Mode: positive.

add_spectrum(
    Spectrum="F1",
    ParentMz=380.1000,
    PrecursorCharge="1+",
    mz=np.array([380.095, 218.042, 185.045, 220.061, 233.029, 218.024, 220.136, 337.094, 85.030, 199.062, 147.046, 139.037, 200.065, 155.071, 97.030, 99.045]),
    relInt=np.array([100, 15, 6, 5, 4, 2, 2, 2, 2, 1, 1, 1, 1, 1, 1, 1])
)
Low-mass fragments fit 155.071 C8H11O3+, 99.045 C5H7O2+. Tentative formulas, best first: C12H25NNaO7P2+ (score 0.19, explains 95%). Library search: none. It comes off at 64 s.

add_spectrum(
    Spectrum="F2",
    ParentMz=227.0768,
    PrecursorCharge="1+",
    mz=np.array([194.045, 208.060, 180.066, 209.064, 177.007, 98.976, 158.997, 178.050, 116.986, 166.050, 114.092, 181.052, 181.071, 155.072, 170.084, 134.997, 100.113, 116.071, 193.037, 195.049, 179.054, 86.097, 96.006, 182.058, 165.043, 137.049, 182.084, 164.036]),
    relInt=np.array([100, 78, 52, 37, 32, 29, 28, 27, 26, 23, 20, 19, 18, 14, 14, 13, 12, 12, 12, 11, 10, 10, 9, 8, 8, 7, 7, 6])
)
Reads as calcium adduct ion (CaC4H17N3O5+). It comes off at 69 s.

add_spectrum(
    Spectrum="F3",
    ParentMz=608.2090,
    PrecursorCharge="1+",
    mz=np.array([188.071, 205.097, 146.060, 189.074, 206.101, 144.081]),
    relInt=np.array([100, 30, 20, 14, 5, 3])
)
Tentative formulas, best first: C27H34N3O13+ (score 0.25, explains 94%). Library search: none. It comes off at 67 s.

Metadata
Sample origin: Zea mays
MS platform: Q-Exactive
Study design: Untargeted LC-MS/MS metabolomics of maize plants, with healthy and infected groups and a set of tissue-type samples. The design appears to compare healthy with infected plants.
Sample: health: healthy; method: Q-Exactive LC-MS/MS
Title: 3D-Maize I
Tags: Maize, Metabolomics, LC-MS/MS
